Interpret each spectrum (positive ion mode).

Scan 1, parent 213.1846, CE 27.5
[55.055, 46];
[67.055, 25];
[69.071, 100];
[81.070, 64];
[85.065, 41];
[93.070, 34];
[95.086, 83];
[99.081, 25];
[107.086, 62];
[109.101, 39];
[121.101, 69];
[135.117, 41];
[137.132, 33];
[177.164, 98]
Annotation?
Ion C13H25O2+, likely [M+H]+ of C13H24O2; structure open. (p = 0.90).
Fragment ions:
  177.164 C13H21+
  137.132 C10H17+
  135.117 C10H15+
  109.101 C8H13+
  107.086 C8H11+
  99.081 C6H11O+
  95.086 C7H11+
  93.070 C7H9+
  85.065 C5H9O+
  81.070 C6H9+
  69.071 C5H9+
  67.055 C5H7+
  55.055 C4H7+

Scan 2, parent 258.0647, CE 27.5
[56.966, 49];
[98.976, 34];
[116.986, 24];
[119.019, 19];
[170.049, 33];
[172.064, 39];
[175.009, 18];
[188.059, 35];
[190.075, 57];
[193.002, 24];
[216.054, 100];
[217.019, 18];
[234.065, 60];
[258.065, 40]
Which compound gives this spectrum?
Likely calcium adduct ion: CaC9H16NO5+. (p = 0.67).

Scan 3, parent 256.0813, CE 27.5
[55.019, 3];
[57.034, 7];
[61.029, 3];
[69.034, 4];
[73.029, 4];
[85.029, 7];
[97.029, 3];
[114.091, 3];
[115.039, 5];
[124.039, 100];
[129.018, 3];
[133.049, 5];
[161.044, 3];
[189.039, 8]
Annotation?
Tentatively ribosylnicotinic acid, O=C([O-])c1ccc[n+](C2OC(CO)C(O)C2O)c1 (C11H13NO6, [M+H]+). (p = 0.62).
Fragment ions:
  189.039 C7H9O6+
  133.049 C5H9O4+
  124.039 C6H6NO2+
  115.039 C5H7O3+
  85.029 C4H5O2+
  73.029 C3H5O2+
  57.034 C3H5O+
Structure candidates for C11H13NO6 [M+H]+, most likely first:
  ribosylnicotinic acid, O=C([O-])c1ccc[n+](C2OC(CO)C(O)C2O)c1: 0.62
  O=C([O-])c1ccc[n+](C2OCC(O)C(O)C2O)c1: 0.06
  other: 0.32

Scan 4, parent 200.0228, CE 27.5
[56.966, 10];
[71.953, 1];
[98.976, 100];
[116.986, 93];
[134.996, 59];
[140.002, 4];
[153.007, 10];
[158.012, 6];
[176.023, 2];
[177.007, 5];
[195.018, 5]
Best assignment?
Likely calcium adduct ion: CaC6H10NO4+. (p = 0.80).

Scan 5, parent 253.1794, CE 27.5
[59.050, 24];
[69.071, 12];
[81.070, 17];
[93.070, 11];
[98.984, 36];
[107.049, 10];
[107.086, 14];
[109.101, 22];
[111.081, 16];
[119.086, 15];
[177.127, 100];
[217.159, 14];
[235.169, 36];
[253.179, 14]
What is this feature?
Ion C15H25O3+, likely [M+H]+ of C15H24O3; structure open. (p = 0.74).
Fragment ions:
  253.179 precursor
  235.169 C15H23O2+
  217.159 C15H21O+
  177.127 C12H17O+
  119.086 C9H11+
  111.081 C7H11O+
  109.101 C8H13+
  107.086 C8H11+
  107.049 C7H7O+
  93.070 C7H9+
  81.070 C6H9+
  69.071 C5H9+
  59.050 C3H7O+

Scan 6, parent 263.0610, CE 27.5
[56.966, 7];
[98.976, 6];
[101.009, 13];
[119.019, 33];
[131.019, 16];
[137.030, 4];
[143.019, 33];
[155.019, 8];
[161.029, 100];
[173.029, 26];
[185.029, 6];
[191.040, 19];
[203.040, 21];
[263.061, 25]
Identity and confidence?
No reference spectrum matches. No confident formula. Mass differences fit C2H4O2 to 203.040, C5H8O4 to 131.019, C6H10O5 to 101.009.

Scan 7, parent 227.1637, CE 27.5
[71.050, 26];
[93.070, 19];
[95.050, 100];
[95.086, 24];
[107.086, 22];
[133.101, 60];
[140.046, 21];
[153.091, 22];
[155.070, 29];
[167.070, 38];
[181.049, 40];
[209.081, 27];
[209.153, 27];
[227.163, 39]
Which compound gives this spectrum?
Ion C13H23O3+, likely [M+H]+ of C13H22O3; structure open. (p = 0.90).
Fragment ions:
  227.163 precursor
  155.070 C8H11O3+
  153.091 C9H13O2+
  133.101 C10H13+
  107.086 C8H11+
  95.086 C7H11+
  95.050 C6H7O+
  93.070 C7H9+
  71.050 C4H7O+

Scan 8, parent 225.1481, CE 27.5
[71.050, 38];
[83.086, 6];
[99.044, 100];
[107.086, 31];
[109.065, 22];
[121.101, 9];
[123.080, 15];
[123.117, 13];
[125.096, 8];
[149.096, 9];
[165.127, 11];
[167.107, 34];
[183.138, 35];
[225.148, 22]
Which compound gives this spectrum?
Ion C13H21O3+, likely [M+H]+ of C13H20O3; structure open. (p = 0.84).
Fragment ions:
  225.148 precursor
  183.138 C11H19O2+
  167.107 C10H15O2+
  165.127 C11H17O+
  149.096 C10H13O+
  125.096 C8H13O+
  123.117 C9H15+
  123.080 C8H11O+
  121.101 C9H13+
  109.065 C7H9O+
  107.086 C8H11+
  99.044 C5H7O2+
  83.086 C6H11+
  71.050 C4H7O+

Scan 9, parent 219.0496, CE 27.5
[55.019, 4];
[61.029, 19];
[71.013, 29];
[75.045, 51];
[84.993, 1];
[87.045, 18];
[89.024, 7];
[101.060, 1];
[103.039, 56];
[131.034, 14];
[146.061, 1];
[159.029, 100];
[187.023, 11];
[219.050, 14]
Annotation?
Ion C8H11O7+, likely [M+H]+ of C8H10O7; structure open. (p = 0.76).
Fragment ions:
  219.050 precursor
  187.023 C7H7O6+
  159.029 C6H7O5+
  131.034 C5H7O4+
  103.039 C4H7O3+
  89.024 C3H5O3+
  87.045 C4H7O2+
  75.045 C3H7O2+
  71.013 C3H3O2+
  61.029 C2H5O2+
  55.019 C3H3O+

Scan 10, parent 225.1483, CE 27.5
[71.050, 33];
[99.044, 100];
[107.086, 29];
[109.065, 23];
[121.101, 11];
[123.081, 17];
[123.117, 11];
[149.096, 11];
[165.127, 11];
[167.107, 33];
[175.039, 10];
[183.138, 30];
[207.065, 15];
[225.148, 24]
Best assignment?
Ion C13H21O3+, likely [M+H]+ of C13H20O3; structure open. (p = 0.83).
Fragment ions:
  225.148 precursor
  183.138 C11H19O2+
  167.107 C10H15O2+
  165.127 C11H17O+
  149.096 C10H13O+
  123.117 C9H15+
  123.081 C8H11O+
  121.101 C9H13+
  109.065 C7H9O+
  107.086 C8H11+
  99.044 C5H7O2+
  71.050 C4H7O+

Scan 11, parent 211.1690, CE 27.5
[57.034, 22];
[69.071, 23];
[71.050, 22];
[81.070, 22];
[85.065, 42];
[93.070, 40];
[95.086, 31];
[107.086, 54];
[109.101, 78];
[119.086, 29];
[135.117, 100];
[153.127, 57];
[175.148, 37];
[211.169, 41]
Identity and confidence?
Ion C13H23O2+, likely [M+H]+ of C13H22O2; structure open. (p = 0.80).
Fragment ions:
  211.169 precursor
  175.148 C13H19+
  153.127 C10H17O+
  135.117 C10H15+
  109.101 C8H13+
  107.086 C8H11+
  95.086 C7H11+
  93.070 C7H9+
  85.065 C5H9O+
  81.070 C6H9+
  71.050 C4H7O+
  69.071 C5H9+
  57.034 C3H5O+

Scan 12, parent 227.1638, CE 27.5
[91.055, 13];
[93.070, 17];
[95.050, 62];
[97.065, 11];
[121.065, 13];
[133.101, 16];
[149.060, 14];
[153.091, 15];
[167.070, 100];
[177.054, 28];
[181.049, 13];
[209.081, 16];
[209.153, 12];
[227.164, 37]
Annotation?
Ion formula probably C13H23O3+. This spectrum alone may not be enough to confirm it.

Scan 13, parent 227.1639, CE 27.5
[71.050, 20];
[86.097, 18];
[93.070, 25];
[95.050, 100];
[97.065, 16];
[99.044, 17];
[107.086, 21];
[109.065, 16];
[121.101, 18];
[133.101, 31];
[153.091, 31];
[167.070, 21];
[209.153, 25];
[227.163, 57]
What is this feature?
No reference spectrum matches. No confident formula. Mass differences fit H2O to 209.153. Low-mass fragments fit 121.101 C9H13+, 109.065 C7H9O+, 107.086 C8H11+, 99.044 C5H7O2+, 97.065 C6H9O+, 95.050 C6H7O+, 93.070 C7H9+.

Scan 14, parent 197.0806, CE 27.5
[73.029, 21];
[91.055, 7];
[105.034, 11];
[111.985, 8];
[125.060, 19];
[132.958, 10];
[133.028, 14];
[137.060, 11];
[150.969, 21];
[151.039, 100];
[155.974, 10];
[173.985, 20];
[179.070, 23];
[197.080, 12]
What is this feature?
Tentatively beta-Hydroxypropiovanillone, COc1cc(C(=O)CCO)ccc1O (C10H12O4, [M+H]+). Class: Organooxygen compounds. (p = 0.61).
Fragment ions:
  197.080 precursor
  179.070 C10H11O3+
  151.039 C8H7O3+
  137.060 C8H9O2+
  133.028 C8H5O2+
  125.060 C7H9O2+
  105.034 C7H5O+
  91.055 C7H7+
  73.029 C3H5O2+
Structure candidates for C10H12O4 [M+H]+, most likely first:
  beta-Hydroxypropiovanillone, COc1cc(C(=O)CCO)ccc1O: 0.61
  other: 0.39

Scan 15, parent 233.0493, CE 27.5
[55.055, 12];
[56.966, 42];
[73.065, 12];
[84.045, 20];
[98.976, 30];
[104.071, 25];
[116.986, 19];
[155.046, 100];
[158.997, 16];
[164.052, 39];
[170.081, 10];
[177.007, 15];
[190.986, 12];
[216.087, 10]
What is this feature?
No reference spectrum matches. No confident formula.

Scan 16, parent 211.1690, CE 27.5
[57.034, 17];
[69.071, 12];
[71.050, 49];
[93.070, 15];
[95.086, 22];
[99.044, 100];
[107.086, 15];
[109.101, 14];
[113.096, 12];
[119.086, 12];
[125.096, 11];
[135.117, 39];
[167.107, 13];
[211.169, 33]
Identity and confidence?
Ion C13H23O2+, likely [M+H]+ of C13H22O2; structure open. (p = 0.82).
Fragment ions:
  211.169 precursor
  167.107 C10H15O2+
  135.117 C10H15+
  125.096 C8H13O+
  113.096 C7H13O+
  109.101 C8H13+
  107.086 C8H11+
  99.044 C5H7O2+
  95.086 C7H11+
  93.070 C7H9+
  71.050 C4H7O+
  69.071 C5H9+
  57.034 C3H5O+

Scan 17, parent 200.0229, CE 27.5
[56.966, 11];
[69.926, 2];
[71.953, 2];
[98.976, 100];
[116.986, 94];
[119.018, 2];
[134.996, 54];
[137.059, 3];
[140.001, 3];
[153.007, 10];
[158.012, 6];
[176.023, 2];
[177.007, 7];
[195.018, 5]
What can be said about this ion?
Likely inorganic or metal-containing ion. (p = 0.80).

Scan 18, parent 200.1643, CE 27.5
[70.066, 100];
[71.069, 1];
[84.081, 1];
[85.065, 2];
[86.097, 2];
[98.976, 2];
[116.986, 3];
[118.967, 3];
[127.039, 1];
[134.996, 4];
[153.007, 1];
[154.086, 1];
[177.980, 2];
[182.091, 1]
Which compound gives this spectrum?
Ion C11H22NO2+, likely [M+H]+ of C11H21NO2; structure open. (p = 0.71).
Fragment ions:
  70.066 C4H8N+

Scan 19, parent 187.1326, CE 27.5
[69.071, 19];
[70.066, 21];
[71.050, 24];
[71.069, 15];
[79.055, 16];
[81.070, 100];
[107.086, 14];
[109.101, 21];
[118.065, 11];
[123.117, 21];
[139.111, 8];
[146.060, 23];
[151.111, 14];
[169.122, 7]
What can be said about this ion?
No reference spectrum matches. No confident formula. Mass differences fit 2 H2O to 151.111, CH2O2 + H2O to 123.117. Low-mass fragments fit 139.111 C9H15O+, 123.117 C9H15+, 109.101 C8H13+, 81.070 C6H9+.

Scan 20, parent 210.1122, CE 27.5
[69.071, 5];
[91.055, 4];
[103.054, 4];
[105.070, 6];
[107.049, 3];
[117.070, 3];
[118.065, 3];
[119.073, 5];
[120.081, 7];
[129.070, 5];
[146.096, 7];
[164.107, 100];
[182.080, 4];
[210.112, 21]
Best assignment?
Tentatively 2-(2-hydroxyethylamino)-3-phenylpropanoic acid, O=C(O)C(Cc1ccccc1)NCCO (C11H15NO3, [M+H]+). (p = 0.66).
Fragment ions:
  210.112 precursor
  164.107 C10H14NO+
  146.096 C10H12N+
  129.070 C10H9+
  120.081 C8H10N+
  105.070 C8H9+
  103.054 C8H7+
  91.055 C7H7+
  69.071 C5H9+
Structure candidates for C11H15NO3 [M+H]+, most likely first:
  2-(2-hydroxyethylamino)-3-phenylpropanoic acid, O=C(O)C(Cc1ccccc1)NCCO: 0.66
  other: 0.34

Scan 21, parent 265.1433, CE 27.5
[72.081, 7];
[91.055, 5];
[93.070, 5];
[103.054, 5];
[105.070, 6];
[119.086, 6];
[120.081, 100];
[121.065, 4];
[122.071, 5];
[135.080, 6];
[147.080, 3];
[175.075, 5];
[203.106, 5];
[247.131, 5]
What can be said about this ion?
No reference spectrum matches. No confident formula. Low-mass fragments fit 135.080 C9H11O+, 120.081 C8H10N+, 119.086 C9H11+, 105.070 C8H9+, 103.054 C8H7+. Commonly read as 120.081 (phenylalanine immonium), though other structures fit.

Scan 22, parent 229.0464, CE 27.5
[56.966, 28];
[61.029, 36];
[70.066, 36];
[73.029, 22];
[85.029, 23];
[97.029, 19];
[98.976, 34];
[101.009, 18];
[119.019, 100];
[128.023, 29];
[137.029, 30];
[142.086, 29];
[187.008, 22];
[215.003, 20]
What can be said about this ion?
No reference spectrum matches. No confident formula. Low-mass fragments fit 97.029 C5H5O2+, 85.029 C4H5O2+.

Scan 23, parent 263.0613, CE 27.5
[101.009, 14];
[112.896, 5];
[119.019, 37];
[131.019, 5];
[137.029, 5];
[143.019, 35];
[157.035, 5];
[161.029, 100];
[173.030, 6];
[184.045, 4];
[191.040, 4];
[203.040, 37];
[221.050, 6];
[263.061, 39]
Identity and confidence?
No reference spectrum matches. No confident formula. Mass differences fit C2H4O2 to 203.040, C6H10O5 to 101.009.

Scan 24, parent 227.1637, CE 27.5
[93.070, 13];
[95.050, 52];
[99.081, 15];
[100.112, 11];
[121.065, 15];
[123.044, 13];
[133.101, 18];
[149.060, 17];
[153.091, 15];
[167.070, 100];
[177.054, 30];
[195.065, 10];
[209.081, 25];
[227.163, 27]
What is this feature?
Ion formula probably C13H23O3+. This spectrum alone may not be enough to confirm it. Some main peaks are unassigned, so the spectrum may be mixed.

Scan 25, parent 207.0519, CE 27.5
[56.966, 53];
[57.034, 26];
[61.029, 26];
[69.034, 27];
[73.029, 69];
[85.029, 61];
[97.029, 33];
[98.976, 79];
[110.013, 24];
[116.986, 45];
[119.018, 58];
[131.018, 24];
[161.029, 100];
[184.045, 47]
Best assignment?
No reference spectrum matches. No confident formula. Low-mass fragments fit 97.029 C5H5O2+, 85.029 C4H5O2+.

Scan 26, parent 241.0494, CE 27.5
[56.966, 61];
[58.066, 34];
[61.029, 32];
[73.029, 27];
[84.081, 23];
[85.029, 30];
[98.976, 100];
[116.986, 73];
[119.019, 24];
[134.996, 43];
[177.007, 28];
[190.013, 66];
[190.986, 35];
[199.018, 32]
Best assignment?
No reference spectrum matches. No confident formula. Low-mass fragments fit 85.029 C4H5O2+, 84.081 C5H10N+. Commonly read as 84.081 (lysine or pipecolate immonium), though other structures fit.

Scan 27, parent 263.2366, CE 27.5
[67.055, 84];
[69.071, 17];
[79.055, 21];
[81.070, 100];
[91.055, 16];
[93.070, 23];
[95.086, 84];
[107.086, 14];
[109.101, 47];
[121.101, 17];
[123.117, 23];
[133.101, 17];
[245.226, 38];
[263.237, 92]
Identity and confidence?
The ion is C18H31O+. (p = 1.00).
Fragment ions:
  263.237 precursor
  245.226 C18H29+
  133.101 C10H13+
  123.117 C9H15+
  121.101 C9H13+
  109.101 C8H13+
  107.086 C8H11+
  95.086 C7H11+
  93.070 C7H9+
  91.055 C7H7+
  81.070 C6H9+
  79.055 C6H7+
  69.071 C5H9+
  67.055 C5H7+

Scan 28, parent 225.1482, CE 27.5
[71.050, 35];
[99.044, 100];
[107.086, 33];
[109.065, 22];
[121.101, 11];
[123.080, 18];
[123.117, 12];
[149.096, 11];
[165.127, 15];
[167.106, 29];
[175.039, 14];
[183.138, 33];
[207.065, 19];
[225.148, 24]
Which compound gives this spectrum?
Ion C13H21O3+, likely [M+H]+ of C13H20O3; structure open. (p = 0.83).
Fragment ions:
  225.148 precursor
  183.138 C11H19O2+
  167.106 C10H15O2+
  165.127 C11H17O+
  149.096 C10H13O+
  123.117 C9H15+
  123.080 C8H11O+
  121.101 C9H13+
  109.065 C7H9O+
  107.086 C8H11+
  99.044 C5H7O2+
  71.050 C4H7O+

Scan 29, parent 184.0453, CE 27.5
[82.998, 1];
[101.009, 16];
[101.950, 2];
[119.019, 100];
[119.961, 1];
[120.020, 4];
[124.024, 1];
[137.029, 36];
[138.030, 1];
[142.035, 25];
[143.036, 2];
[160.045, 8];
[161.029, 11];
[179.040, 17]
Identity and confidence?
Likely magnesium adduct ion: MgC6H10NO4+. (p = 0.63).

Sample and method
Source given for the study: Ziziphus jujuba
MS platform: Q Exactive
Project: Reference metabolome of Ziziphus jujuba, several tissues, redundant spectra removed
